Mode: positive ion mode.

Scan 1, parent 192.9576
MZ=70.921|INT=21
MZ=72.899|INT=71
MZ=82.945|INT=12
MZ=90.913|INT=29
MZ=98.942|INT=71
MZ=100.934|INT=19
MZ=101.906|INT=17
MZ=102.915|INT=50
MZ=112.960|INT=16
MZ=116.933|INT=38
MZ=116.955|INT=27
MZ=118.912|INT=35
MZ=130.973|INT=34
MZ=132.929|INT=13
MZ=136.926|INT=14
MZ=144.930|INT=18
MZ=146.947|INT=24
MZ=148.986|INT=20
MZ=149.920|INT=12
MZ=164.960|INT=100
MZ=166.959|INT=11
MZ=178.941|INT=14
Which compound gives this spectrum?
Reads as inorganic or metal-containing ion. Estimated probability 0.80. Elutes at 9.6 min.

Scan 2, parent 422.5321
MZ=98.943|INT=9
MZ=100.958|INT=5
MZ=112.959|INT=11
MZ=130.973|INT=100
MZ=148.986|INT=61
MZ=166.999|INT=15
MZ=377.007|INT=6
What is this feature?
Reads as inorganic or metal-containing ion. Estimated probability 0.80. Elutes at 9.6 min.

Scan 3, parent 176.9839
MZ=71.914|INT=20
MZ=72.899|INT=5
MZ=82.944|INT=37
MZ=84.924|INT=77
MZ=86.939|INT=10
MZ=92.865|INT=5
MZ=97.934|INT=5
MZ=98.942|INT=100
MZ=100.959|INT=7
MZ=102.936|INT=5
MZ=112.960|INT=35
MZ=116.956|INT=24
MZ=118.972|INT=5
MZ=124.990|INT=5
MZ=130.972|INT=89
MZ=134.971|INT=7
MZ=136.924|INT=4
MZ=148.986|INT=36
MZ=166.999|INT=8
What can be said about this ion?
Reads as inorganic or metal-containing ion. Estimated probability 0.80. Elutes at 9.6 min.

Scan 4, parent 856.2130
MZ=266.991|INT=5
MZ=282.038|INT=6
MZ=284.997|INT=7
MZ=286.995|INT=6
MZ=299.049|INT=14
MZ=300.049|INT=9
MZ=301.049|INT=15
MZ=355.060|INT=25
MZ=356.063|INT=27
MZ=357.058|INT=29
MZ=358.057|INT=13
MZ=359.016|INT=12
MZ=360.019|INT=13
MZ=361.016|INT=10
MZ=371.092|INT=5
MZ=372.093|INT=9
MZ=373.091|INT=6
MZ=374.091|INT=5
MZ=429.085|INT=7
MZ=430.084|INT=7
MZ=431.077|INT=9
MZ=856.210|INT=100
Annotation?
Best ion formula, uncertain: C42H40NaO18+. What was isolated is the M+1 isotope of that ion. Estimated probability 0.78. Elutes at 7.6 min.

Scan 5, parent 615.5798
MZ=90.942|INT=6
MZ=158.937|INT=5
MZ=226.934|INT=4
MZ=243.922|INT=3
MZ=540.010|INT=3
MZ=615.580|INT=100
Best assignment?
Reads as inorganic or metal-containing ion. Estimated probability 0.65. Elutes at 9.0 min.

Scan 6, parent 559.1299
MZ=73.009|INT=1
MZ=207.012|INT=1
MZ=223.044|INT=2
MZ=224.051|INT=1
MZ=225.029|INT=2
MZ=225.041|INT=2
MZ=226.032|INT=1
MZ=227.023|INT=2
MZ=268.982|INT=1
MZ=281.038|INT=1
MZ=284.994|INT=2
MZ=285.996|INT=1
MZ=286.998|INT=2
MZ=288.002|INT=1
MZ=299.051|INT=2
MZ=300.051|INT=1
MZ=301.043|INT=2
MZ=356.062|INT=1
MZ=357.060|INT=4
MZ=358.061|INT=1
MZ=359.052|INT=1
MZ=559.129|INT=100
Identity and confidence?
Best ion formula, uncertain: C26H25ClN6NaO3S+. A better scan would help confirm this. Estimated probability 0.69. Elutes at 6.2 min.
Ranked candidates for C26H25ClN6O3S [M+Na]+: N#CCCN(C1CCCC1)S(=O)(=O)c1ccc(Nc2ncc3c(n2)-c2ccc(Cl)cc2NC(=O)C3)cc1 (0.08); [C-]#[N+]CCN(C1CCCC1)S(=O)(=O)c1ccc(Nc2ncc3c(n2)-c2ccc(Cl)cc2NC(=O)C3)cc1 (0.03); not listed (0.89)
Assigned peaks: 207.012 C10H7O3S+; 356.062 C18H15ClN3OS+; 559.129 C26H25ClN6NaO3S+ (precursor)

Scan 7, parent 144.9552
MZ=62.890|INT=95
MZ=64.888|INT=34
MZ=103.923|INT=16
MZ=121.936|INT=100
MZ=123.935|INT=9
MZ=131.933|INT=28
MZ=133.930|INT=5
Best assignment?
Reads as inorganic or metal-containing ion. Estimated probability 0.80. Elutes at 9.2 min.

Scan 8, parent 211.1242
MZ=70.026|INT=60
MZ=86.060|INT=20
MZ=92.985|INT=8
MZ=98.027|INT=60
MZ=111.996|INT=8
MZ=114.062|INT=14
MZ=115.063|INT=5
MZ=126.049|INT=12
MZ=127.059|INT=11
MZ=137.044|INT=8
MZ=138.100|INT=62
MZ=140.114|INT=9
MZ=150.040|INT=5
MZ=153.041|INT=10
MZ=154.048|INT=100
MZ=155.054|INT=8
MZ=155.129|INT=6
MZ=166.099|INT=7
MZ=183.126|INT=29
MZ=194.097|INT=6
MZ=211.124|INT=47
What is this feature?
No formula scored well. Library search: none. Elutes at 5.2 min.

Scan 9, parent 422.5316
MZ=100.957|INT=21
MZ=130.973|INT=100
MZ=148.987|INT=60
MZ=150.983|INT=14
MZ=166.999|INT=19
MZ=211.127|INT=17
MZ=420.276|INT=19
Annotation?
Reads as inorganic or metal-containing ion. Estimated probability 0.80. Elutes at 5.5 min.

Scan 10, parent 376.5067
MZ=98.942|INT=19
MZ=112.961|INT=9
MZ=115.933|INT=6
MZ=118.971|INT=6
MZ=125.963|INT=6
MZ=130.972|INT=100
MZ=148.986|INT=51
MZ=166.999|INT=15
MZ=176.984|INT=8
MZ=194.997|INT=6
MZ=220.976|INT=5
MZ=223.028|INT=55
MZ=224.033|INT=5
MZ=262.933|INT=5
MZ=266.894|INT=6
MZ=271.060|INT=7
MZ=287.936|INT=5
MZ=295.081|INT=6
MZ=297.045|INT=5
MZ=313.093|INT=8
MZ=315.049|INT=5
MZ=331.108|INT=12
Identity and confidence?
Reads as inorganic or metal-containing ion. A better scan would help confirm this. Estimated probability 0.76. Elutes at 9.5 min.

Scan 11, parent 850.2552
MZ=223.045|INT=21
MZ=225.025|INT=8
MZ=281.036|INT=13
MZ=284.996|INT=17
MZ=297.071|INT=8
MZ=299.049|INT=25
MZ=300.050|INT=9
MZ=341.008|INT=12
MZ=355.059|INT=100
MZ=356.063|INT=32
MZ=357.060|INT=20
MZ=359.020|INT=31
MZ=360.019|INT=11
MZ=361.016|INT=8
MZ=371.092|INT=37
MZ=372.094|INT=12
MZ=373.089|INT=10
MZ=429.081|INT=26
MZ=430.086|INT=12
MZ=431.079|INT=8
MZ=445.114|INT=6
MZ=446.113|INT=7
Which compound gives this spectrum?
Best ion formula, uncertain: C42H44NO18+. This ion alone may not settle the call. Estimated probability 0.78. Elutes at 7.6 min.
Assigned peaks: 223.045 C7H11O8+; 284.996 C6H7NO12+•; 300.050 C15H10NO6+; 357.060 C18H13O8+; 360.019 C12H10NO12+; 371.092 C23H15O5+; 429.081 C21H17O10+; 445.114 C22H21O10+; 446.113 C14H24NO15+

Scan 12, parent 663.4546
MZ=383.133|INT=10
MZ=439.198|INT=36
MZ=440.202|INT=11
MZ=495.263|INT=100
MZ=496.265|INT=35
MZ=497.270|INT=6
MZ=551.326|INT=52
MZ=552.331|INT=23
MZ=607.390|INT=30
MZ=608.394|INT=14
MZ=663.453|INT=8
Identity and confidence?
Composition C42H64O4P+; not identified further. A better scan would help confirm this. Elutes at 8.4 min.

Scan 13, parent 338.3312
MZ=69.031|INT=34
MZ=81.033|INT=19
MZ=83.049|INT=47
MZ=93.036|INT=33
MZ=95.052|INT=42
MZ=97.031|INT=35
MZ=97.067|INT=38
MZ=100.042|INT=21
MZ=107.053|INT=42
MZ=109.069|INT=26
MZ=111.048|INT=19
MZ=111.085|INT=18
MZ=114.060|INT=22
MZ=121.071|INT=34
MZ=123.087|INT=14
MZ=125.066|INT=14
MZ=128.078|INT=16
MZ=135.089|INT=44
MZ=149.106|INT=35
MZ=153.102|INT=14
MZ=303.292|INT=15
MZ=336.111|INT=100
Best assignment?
Low-mass fragments fit 83.049 C5H7O+, 81.033 C5H5O+. No formula scored well. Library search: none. Elutes at 6.8 min.

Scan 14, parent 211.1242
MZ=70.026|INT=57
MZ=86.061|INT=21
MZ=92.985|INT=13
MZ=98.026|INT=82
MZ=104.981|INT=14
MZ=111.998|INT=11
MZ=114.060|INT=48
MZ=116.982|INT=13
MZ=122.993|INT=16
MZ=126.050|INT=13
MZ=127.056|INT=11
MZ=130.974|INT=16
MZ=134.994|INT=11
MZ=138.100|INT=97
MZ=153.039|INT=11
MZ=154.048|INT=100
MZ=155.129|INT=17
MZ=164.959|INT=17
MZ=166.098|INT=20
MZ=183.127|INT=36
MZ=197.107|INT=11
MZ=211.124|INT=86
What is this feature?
No formula scored well. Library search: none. Elutes at 9.7 min.

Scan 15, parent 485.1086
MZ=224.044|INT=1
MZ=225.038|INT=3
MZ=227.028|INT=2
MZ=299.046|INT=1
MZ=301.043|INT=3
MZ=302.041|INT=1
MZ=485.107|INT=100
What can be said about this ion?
Reads as siloxane background ion. A better scan would help confirm this. Estimated probability 0.93. Elutes at 5.8 min.

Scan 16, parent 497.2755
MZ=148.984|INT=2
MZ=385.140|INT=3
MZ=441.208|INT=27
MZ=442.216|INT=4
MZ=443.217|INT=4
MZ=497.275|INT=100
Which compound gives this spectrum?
Best ion formula, uncertain: C26H34N8NaO+. A better scan would help confirm this. Elutes at 5.7 min.

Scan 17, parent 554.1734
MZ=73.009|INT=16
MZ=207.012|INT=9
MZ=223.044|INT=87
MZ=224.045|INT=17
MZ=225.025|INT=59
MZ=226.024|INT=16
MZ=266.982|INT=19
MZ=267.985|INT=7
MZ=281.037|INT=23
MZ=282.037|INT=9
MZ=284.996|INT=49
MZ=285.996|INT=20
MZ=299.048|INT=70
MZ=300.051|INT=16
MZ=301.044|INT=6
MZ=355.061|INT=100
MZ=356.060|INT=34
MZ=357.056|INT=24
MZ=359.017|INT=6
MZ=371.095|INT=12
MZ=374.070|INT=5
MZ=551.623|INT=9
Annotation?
Best ion formula, uncertain: C26H29ClN7O3S+. This ion alone may not settle the call. Estimated probability 0.50. Elutes at 6.2 min.
Assigned peaks: 207.012 C10H7O3S+; 225.025 C10H10ClN2S+; 301.044 C17H14ClOS+; 355.061 C15H11N6O3S+; 357.056 C17H14ClN4OS+

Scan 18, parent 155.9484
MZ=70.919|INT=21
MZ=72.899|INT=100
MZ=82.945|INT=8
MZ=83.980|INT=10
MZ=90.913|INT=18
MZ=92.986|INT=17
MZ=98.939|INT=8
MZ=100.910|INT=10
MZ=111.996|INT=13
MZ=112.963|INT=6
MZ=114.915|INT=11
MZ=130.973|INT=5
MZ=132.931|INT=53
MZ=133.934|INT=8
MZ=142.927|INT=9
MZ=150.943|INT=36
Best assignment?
Reads as inorganic or metal-containing ion. Estimated probability 0.80. Elutes at 9.5 min.

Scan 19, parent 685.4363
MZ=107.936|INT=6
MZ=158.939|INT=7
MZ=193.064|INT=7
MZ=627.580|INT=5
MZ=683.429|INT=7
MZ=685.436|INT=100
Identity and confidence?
Composition C42H63NaO4P+; not identified further. This ion alone may not settle the call. Elutes at 8.2 min.

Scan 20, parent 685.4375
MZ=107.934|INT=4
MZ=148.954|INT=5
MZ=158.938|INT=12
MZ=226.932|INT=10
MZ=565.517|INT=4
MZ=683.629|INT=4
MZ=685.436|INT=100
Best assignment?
Best ion formula, uncertain: C42H63NaO4P+. This ion alone may not settle the call. Elutes at 9.0 min.

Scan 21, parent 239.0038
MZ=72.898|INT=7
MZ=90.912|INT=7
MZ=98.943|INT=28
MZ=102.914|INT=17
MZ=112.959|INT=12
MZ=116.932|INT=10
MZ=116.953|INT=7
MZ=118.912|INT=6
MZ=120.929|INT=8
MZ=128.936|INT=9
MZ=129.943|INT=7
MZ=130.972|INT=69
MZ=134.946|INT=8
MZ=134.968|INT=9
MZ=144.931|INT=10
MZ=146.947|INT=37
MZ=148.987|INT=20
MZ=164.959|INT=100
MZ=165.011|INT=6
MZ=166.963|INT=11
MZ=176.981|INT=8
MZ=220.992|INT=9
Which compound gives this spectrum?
Reads as inorganic or metal-containing ion. Estimated probability 0.80. Elutes at 9.8 min.

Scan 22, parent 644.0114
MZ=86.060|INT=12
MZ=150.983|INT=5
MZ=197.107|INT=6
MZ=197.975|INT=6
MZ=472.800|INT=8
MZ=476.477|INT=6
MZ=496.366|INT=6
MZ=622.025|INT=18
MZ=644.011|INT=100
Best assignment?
Reads as inorganic or metal-containing ion. A better scan would help confirm this. Estimated probability 0.78. Elutes at 9.6 min.

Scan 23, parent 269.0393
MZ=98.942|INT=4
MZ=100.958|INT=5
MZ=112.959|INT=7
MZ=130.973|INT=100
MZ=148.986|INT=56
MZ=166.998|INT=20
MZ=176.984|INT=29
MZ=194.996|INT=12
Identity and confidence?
Reads as inorganic or metal-containing ion. Estimated probability 0.80. Elutes at 9.6 min.

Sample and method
Acquired on: impact HD
Preparation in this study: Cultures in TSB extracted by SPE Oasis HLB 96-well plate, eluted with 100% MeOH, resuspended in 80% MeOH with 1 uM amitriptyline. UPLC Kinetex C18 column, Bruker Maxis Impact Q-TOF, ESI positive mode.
Run details: run type: pooled QC
Title: Human Skin Microbiome Isolates
Accession: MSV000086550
